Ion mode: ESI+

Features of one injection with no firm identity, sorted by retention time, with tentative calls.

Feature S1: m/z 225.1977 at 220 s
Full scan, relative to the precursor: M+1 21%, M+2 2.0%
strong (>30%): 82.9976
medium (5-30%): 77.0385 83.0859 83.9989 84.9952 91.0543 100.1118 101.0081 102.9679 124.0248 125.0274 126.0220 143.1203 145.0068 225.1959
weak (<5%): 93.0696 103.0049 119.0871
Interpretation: Ion formula probably C13H25N2O+. This spectrum alone may not be enough to confirm it. Much of the strong signal is not assigned to this ion.

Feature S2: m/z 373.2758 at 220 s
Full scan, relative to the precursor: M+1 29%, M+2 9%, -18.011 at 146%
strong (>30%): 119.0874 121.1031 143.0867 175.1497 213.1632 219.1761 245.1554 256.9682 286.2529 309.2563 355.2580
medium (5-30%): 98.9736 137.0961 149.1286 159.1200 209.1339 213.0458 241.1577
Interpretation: Ion formula probably C24H37O3+.

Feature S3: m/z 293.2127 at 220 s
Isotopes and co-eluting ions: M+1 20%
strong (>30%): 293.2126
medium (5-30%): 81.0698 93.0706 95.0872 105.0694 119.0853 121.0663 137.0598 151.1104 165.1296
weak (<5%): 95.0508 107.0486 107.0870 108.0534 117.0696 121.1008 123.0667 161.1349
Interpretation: Ion formula probably C18H29O3+.

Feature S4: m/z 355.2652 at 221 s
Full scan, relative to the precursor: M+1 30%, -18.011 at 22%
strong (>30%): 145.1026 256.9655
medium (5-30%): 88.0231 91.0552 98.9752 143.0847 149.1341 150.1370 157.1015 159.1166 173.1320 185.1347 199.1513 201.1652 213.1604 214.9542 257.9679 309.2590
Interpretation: Ion formula probably C24H35O2+. Much of the strong signal is not assigned to this ion.

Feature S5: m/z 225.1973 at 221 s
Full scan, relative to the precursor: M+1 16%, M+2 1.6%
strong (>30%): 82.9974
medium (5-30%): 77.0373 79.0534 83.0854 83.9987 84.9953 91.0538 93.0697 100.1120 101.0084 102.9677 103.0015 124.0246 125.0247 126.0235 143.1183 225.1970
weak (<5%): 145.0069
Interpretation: Ion formula probably C13H25N2O+. This spectrum alone may not be enough to confirm it. Much of the strong signal is not assigned to this ion.

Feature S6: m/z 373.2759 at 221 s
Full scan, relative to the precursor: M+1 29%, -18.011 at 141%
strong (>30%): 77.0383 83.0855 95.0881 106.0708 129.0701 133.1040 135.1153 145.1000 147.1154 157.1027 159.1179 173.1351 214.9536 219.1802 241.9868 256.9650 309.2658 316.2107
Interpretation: Ion formula probably C24H37O3+. Much of the strong signal is not assigned to this ion.

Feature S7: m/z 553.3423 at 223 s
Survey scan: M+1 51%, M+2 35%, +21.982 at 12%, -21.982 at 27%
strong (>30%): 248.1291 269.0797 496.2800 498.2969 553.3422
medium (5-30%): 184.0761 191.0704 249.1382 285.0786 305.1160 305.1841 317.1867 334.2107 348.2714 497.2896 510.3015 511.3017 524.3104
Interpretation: No annotation.

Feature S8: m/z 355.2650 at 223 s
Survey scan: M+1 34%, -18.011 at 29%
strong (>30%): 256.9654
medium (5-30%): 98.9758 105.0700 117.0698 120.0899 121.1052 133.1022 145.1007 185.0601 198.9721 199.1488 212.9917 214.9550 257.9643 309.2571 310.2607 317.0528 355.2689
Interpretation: Ion formula probably C24H35O2+. Much of the strong signal is not assigned to this ion.

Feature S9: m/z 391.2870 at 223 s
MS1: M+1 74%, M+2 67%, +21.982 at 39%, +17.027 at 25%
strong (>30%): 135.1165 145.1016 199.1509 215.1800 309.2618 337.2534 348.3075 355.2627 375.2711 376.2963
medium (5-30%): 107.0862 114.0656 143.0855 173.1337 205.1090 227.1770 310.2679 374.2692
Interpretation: Mass differences fit 3 H2O to 337.2534. Fragments with one fitting formula: 173.1337 C13H17+, 145.1016 C11H13+, 143.0855 C11H11+, 114.0656 C4H8N3O+, 107.0862 C8H11+.

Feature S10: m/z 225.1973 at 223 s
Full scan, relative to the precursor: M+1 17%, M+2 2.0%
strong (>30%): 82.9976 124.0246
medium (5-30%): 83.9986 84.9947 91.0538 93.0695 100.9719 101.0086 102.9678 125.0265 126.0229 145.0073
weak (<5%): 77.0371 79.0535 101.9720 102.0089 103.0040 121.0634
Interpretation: Fragments with one fitting formula: 93.0695 C7H9+.

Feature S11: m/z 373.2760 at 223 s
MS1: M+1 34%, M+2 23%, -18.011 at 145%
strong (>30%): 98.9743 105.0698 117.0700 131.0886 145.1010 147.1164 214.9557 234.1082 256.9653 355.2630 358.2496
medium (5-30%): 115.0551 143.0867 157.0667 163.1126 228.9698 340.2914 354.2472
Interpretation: The ion is C24H37O3+. Much of the strong signal is not assigned to this ion.

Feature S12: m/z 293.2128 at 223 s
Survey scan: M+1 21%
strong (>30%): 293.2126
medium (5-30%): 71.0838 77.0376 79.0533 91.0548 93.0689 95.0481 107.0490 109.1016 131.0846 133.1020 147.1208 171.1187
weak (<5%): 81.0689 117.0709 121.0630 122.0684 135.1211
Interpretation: Ion formula probably C18H29O3+. This scan alone may not settle the call.

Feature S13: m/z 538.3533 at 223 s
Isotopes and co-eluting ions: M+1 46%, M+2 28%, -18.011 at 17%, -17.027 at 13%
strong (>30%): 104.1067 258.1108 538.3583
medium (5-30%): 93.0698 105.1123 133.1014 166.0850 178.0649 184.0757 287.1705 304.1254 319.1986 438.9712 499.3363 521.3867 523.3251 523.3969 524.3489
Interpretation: Ion formula probably C26H53NO8P+. Class: Glycerophospholipids. Estimated probability 0.63.
Peak formulas, by exact mass: 538.3583 = C26H53NO8P+ precursor; 258.1108 = C8H21NO6P+; 184.0757 = C12H10NO+; 178.0649 = C13H8N+; 133.1014 = C10H13+; 104.1067 = C5H14NO+; 93.0698 = C7H9+

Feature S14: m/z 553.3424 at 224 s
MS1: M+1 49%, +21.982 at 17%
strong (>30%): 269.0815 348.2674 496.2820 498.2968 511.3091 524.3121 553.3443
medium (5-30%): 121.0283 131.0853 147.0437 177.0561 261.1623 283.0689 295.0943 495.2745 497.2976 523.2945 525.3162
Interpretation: Tentative formulas, best first: C29H50N2O6P+, score 0.23. Fragments with one fitting formula: 131.0853 C10H11+.

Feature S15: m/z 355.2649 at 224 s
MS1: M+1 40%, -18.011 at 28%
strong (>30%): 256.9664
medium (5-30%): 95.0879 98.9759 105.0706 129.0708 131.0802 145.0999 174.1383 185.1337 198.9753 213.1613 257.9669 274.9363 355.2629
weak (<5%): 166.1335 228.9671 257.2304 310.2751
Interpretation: Ion formula probably C24H35O2+. This scan alone may not settle the call. Much of the strong signal is not assigned to this ion.

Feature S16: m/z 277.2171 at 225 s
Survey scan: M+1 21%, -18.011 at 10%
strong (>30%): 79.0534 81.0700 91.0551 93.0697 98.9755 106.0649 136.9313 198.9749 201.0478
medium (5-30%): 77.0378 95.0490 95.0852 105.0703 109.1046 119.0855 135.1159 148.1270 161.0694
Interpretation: Fragments with one fitting formula: 119.0855 C9H11+, 105.0703 C8H9+, 95.0852 C7H11+, 93.0697 C7H9+, 91.0551 C7H7+, 81.0700 C6H9+. Often a marker: 91.0551 (benzyl or tropylium); isomers are possible.

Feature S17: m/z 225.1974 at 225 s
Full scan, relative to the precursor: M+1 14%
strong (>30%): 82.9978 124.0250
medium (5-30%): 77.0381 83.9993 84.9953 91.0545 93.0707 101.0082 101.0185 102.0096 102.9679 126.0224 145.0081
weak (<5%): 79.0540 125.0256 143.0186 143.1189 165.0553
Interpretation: Fragments with one fitting formula: 93.0707 C7H9+.

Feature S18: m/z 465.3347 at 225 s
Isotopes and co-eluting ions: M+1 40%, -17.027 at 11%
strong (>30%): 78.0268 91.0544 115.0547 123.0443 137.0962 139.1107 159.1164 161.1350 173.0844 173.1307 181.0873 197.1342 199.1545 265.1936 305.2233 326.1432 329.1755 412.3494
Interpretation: The ion is C26H45N2O5+. This ion alone may not settle the call.

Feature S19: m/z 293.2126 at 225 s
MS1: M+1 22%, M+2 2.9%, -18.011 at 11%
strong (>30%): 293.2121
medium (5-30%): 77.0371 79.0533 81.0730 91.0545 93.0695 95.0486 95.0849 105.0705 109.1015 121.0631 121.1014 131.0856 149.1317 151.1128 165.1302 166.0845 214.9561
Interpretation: The ion is C18H29O3+.

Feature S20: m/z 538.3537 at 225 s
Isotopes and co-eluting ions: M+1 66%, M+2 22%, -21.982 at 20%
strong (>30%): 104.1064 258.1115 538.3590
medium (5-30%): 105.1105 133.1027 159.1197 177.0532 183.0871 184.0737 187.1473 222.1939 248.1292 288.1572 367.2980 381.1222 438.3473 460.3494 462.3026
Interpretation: Fragments with one fitting formula: 133.1027 C10H13+, 104.1064 C5H14NO+. Often a marker: 104.1064 (choline); isomers are possible.

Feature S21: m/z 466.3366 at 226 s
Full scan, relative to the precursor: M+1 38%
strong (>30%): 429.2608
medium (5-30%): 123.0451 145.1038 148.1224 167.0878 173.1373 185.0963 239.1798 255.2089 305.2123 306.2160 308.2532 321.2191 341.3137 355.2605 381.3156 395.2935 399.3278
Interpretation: Fragments with one fitting formula: 123.0451 C7H7O2+.

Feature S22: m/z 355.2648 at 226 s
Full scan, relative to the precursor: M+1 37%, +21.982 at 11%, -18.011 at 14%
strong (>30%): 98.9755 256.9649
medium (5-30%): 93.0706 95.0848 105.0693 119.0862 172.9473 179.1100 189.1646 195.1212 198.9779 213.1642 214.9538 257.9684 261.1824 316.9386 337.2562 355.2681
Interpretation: Ion formula probably C24H35O2+. Much of the strong signal is not assigned to this ion.

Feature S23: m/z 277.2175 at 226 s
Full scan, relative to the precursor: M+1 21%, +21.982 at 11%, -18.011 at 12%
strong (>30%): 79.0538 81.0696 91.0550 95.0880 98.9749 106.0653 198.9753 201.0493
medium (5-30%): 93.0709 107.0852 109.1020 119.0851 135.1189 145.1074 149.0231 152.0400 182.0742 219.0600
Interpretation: Ion formula probably C18H29O2+. Much of the strong signal is not assigned to this ion.

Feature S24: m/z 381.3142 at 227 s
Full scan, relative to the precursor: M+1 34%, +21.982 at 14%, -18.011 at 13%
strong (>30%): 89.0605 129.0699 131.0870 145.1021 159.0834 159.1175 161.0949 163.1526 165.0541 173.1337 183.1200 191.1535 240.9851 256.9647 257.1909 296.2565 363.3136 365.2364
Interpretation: Ion formula probably C22H41N2O3+. This scan alone may not settle the call. Much of the strong signal is not assigned to this ion.

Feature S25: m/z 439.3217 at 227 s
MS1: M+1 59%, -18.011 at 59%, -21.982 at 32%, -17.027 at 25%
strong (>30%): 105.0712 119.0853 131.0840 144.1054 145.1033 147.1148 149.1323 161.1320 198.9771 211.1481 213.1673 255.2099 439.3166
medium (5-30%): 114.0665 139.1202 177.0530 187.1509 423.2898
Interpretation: Ion formula probably C29H43O3+. Much of the strong signal is not assigned to this ion.
